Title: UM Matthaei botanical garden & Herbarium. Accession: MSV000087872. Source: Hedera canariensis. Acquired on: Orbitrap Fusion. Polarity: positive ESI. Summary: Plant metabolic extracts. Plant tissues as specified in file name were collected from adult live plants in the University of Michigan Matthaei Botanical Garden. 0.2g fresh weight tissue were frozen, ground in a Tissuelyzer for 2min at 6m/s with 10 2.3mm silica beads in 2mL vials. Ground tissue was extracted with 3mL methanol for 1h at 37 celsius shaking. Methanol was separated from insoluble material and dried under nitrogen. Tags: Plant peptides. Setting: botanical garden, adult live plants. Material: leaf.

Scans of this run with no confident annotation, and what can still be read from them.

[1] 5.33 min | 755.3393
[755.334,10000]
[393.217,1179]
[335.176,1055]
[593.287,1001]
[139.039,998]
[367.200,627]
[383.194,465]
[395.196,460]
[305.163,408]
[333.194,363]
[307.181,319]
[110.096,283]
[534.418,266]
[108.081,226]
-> Mass differences fit C6H10O5 to 593.287. Low-mass fragments fit 139.039 C7H7O3+, 110.096 C7H12N+, 108.081 C7H10N+.

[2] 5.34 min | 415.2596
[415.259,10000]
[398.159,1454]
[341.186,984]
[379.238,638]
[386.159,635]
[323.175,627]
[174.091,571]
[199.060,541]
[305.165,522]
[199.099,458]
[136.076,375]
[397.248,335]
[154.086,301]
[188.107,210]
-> The ion is C24H35N2O4+. This scan alone may not settle the call.

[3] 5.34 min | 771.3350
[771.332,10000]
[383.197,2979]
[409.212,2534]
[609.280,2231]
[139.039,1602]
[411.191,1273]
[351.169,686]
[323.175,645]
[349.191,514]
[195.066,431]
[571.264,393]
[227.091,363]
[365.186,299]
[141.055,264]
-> Ion formula probably C39H51N2O14+.
Fragment ions: 139.039 C7H7O3+ | 141.055 C7H9O3+ | 195.066 C10H11O4+ | 227.091 C11H15O5+ | 323.175 C20H23N2O2+ | 349.191 C22H25N2O2+ | 365.186 C22H25N2O3+ | 383.197 C22H27N2O4+ | 409.212 C24H29N2O4+ | 411.191 C23H27N2O5+ | 571.264 C30H39N2O9+ | 609.280 C33H41N2O9+ | 771.332 C39H51N2O14+ precursor

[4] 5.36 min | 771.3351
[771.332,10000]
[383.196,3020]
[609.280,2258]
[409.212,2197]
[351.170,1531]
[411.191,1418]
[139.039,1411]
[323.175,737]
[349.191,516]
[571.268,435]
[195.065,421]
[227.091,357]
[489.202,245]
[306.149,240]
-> Ion formula probably C39H51N2O14+.
Fragment ions: 139.039 C7H7O3+ | 195.065 C10H11O4+ | 227.091 C11H15O5+ | 306.149 C20H20NO2+ | 323.175 C20H23N2O2+ | 349.191 C22H25N2O2+ | 351.170 C21H23N2O3+ | 383.196 C22H27N2O4+ | 409.212 C24H29N2O4+ | 411.191 C23H27N2O5+ | 489.202 C28H29N2O6+ | 609.280 C33H41N2O9+ | 771.332 C39H51N2O14+ precursor

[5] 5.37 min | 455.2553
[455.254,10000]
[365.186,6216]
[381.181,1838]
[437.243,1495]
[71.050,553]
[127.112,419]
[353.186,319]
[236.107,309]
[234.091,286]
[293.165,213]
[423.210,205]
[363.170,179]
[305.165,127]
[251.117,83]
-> Ion formula probably C26H35N2O5+.
Fragment ions: 71.050 C4H7O+ | 127.112 C8H15O+ | 234.091 C16H12NO+ | 236.107 C16H14NO+ | 353.186 C21H25N2O3+ | 365.186 C22H25N2O3+ loss of C4H10O2 | 381.181 C22H25N2O4+ loss of C4H10O | 437.243 C26H33N2O4+ loss of H2O | 455.254 C26H35N2O5+ precursor

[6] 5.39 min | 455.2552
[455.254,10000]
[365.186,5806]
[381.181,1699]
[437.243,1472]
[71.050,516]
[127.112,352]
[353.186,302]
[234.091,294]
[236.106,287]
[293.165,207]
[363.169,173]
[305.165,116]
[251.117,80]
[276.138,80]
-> Ion formula probably C26H35N2O5+.
Fragment ions: 71.050 C4H7O+ | 127.112 C8H15O+ | 234.091 C16H12NO+ | 236.106 C16H14NO+ | 353.186 C21H25N2O3+ | 365.186 C22H25N2O3+ loss of C4H10O2 | 381.181 C22H25N2O4+ loss of C4H10O | 437.243 C26H33N2O4+ loss of H2O | 455.254 C26H35N2O5+ precursor

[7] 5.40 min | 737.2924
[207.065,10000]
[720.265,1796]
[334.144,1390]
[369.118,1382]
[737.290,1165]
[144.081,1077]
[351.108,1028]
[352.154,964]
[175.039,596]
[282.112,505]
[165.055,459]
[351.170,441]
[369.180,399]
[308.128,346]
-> Mass differences fit NH3 to 720.265. Tentative formulas, best first: C39H49N2O8S2+ (100% of fragment height); C38H45N2O13+ (100% of fragment height). If C39H49N2O8S2+: main product ions: 720.265 C39H46NO8S2+, 352.154 C21H22NO4+, 351.170 C21H23N2O3+, 351.108 C17H19O8+, 334.144 C21H20NO3+, 282.112 C17H16NO3+, 207.065 C11H11O4+, 175.039 C10H7O3+, 165.055 C9H9O3+, 144.081 C10H10N+.

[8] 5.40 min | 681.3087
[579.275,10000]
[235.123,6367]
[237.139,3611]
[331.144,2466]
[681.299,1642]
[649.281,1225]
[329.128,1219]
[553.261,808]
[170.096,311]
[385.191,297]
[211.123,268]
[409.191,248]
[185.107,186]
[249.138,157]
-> Ion formula probably C32H50NaO14+. This scan alone may not settle the call.

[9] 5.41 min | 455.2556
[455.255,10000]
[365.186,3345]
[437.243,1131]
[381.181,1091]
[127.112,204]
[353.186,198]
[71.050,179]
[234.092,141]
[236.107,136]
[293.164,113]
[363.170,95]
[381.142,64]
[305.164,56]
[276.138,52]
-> Ion formula probably C26H35N2O5+.
Fragment ions: 71.050 C4H7O+ | 127.112 C8H15O+ | 234.092 C16H12NO+ | 236.107 C16H14NO+ | 353.186 C21H25N2O3+ | 365.186 C22H25N2O3+ loss of C4H10O2 | 381.181 C22H25N2O4+ loss of C4H10O | 437.243 C26H33N2O4+ loss of H2O | 455.255 C26H35N2O5+ precursor

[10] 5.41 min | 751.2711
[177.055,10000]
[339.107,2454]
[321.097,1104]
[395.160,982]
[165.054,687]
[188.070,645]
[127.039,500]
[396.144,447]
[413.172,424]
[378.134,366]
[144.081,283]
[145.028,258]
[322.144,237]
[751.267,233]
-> Low-mass fragments fit 127.039 C6H7O3+. Tentative formulas, best first: C38H43N2O14+ (95% of fragment height).

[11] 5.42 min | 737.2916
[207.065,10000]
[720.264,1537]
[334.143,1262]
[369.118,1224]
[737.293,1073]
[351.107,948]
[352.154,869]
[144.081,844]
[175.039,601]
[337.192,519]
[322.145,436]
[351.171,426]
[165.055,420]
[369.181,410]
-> Mass differences fit NH3 to 720.264. Low-mass fragments fit 144.081 C10H10N+.

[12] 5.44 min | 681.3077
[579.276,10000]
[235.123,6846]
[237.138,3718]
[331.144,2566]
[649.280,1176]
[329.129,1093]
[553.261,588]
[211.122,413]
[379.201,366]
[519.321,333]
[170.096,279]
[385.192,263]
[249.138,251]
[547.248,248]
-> Ion formula probably C32H50NaO14+. This scan alone may not settle the call.

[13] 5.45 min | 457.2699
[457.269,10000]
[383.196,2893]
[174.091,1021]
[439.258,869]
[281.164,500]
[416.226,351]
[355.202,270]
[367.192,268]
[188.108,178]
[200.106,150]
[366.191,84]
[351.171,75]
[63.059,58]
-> C26H37N2O5+; most likely C26H36N2O5 as [M+H]+. No structure assigned.

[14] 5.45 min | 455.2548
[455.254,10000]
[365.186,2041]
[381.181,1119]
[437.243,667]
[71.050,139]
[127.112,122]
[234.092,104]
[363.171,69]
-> Ion formula probably C26H35N2O5+.
Fragment ions: 71.050 C4H7O+ | 127.112 C8H15O+ | 234.092 C16H12NO+ | 365.186 C22H25N2O3+ loss of C4H10O2 | 381.181 C22H25N2O4+ loss of C4H10O | 437.243 C26H33N2O4+ loss of H2O | 455.254 C26H35N2O5+ precursor

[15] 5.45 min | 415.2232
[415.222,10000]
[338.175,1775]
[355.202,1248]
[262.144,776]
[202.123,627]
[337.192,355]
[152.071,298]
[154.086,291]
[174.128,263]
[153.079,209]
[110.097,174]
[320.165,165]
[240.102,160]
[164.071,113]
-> Ion formula probably C23H31N2O5+.
Fragment ions: 110.097 C7H12N+ | 152.071 C8H10NO2+ | 153.079 C8H11NO2+• | 154.086 C8H12NO2+ | 164.071 C9H10NO2+ | 174.128 C12H16N+ | 202.123 C13H16NO+ | 240.102 C15H14NO2+ | 262.144 C15H20NO3+ | 320.165 C21H22NO2+ loss of C2H9NO3 | 337.192 C21H25N2O2+ loss of C2H6O3 | 338.175 C21H24NO3+ loss of C2H7NO2 | 355.202 C21H27N2O3+ loss of C2H4O2 | 415.222 C23H31N2O5+ precursor

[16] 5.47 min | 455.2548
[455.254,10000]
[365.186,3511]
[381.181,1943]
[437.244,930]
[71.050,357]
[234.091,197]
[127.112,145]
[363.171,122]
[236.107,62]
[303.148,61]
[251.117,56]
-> Ion formula probably C26H35N2O5+.
Fragment ions: 71.050 C4H7O+ | 127.112 C8H15O+ | 234.091 C16H12NO+ | 365.186 C22H25N2O3+ loss of C4H10O2 | 381.181 C22H25N2O4+ loss of C4H10O | 437.244 C26H33N2O4+ loss of H2O | 455.254 C26H35N2O5+ precursor

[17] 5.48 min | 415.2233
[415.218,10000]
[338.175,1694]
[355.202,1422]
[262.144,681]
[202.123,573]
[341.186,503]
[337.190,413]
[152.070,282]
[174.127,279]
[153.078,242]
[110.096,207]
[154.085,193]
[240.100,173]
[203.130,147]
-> Mass differences fit C2H4O2 to 355.202. Low-mass fragments fit 153.078 C6H9N4O+, 110.096 C7H12N+.

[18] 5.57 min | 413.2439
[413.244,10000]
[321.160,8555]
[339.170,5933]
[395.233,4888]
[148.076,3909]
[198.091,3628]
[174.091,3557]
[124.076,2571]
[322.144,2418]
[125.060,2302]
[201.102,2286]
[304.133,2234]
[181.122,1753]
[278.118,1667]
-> C24H33N2O4+; most likely C24H32N2O4 as [M+H]+. No structure assigned.
Fragment ions: 124.076 C7H10NO+ | 125.060 C7H9O2+ | 148.076 C9H10NO+ | 174.091 C11H12NO+ | 181.122 C11H17O2+ | 198.091 C13H12NO+ | 201.102 C12H13N2O+ | 339.170 C20H23N2O3+ loss of C4H10O | 395.233 C24H31N2O3+ loss of H2O | 413.244 C24H33N2O4+ precursor

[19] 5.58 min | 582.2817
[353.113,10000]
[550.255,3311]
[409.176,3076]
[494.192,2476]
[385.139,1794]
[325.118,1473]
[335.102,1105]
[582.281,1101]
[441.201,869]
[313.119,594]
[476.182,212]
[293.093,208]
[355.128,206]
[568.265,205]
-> Ion formula probably C31H40N3O8+. This ion alone may not settle the call.
Fragment ions: 313.119 C17H17N2O4+ | 325.118 C18H17N2O4+ | 335.102 C19H15N2O4+ | 353.113 C19H17N2O5+ | 385.139 C20H21N2O6+ | 409.176 C23H25N2O5+ | 494.192 C26H28N3O7+ loss of C5H12O | 550.255 C30H36N3O7+ loss of CH4O | 582.281 C31H40N3O8+ precursor

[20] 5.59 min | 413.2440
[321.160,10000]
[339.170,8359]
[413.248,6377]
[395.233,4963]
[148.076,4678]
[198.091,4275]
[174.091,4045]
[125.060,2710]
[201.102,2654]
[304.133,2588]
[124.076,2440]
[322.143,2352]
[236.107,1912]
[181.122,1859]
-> Mass differences fit H2O to 395.233. Tentative formulas, best first: C24H33N2O4+ (74% of fragment height). The first would be C24H32N2O4 as [M+H]+. If C24H33N2O4+: fragment formulas: 395.233 C24H31N2O3+, 339.170 C20H23N2O3+, 236.107 C16H14NO+, 201.102 C12H13N2O+, 198.091 C13H12NO+, 181.122 C11H17O2+, 174.091 C11H12NO+, 148.076 C9H10NO+, 125.060 C7H9O2+, 124.076 C7H10NO+.

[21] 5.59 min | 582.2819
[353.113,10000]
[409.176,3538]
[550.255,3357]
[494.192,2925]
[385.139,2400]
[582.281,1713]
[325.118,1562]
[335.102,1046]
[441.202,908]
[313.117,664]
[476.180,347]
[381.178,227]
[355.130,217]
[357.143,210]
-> Ion formula probably C31H40N3O8+. This ion alone may not settle the call.
Fragment ions: 325.118 C18H17N2O4+ | 335.102 C19H15N2O4+ | 353.113 C19H17N2O5+ | 385.139 C20H21N2O6+ | 409.176 C23H25N2O5+ | 441.202 C24H29N2O6+ | 494.192 C26H28N3O7+ loss of C5H12O | 550.255 C30H36N3O7+ loss of CH4O | 582.281 C31H40N3O8+ precursor

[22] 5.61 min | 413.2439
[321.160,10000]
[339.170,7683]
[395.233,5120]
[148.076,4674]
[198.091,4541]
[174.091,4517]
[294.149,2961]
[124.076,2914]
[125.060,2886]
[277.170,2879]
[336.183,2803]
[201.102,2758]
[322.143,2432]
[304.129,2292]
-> C24H33N2O4+; most likely C24H32N2O4 as [M+H]+. No structure assigned.
Fragment ions: 124.076 C7H10NO+ | 125.060 C7H9O2+ | 148.076 C9H10NO+ | 174.091 C11H12NO+ | 198.091 C13H12NO+ | 201.102 C12H13N2O+ | 277.170 C19H21N2+ | 294.149 C19H20NO2+ | 336.183 C21H24N2O2+• | 339.170 C20H23N2O3+ loss of C4H10O | 395.233 C24H31N2O3+ loss of H2O

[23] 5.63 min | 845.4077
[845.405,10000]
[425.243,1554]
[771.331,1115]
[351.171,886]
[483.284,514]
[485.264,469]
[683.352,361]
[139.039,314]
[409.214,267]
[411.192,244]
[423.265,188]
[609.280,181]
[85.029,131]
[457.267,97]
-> Ion formula probably C46H62NaO13+. This ion alone may not settle the call.

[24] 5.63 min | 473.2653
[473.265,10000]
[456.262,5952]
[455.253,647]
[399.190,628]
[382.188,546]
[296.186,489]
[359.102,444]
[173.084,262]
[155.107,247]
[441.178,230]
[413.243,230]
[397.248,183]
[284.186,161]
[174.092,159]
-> Ion formula probably C26H37N2O6+.
Fragment ions: 155.107 C9H15O2+ | 296.186 C16H26NO4+ | 455.253 C26H35N2O5+ loss of H2O | 456.262 C26H36N2O5+• | 473.265 C26H37N2O6+ precursor

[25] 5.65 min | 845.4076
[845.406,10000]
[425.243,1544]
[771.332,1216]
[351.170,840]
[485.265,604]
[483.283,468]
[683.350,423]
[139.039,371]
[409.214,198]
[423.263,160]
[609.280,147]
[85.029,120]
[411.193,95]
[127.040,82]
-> Ion formula probably C46H62NaO13+. This ion alone may not settle the call.

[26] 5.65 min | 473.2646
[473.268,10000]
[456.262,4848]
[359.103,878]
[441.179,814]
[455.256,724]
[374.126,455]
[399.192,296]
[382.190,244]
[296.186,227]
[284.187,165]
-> Ion formula probably C26H37N2O6+.
Fragment ions: 296.186 C16H26NO4+ | 399.192 C22H27N2O5+ loss of C4H10O | 456.262 C26H36N2O5+• | 473.268 C26H37N2O6+ precursor

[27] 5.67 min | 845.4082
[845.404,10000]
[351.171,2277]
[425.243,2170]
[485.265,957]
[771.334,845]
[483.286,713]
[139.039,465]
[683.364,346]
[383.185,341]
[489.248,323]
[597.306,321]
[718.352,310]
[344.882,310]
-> Ion formula probably C46H62NaO13+. This ion alone may not settle the call.

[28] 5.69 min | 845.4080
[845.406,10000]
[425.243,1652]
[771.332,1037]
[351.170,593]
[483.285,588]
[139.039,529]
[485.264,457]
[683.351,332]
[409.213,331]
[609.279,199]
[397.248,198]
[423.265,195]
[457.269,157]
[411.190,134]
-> Ion formula probably C46H62NaO13+. This ion alone may not settle the call.

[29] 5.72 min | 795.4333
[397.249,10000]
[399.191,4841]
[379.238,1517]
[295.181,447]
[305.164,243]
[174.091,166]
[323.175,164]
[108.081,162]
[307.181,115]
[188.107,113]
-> Ion formula probably C42H65O14+. What was isolated is the M+2 isotope of that ion.
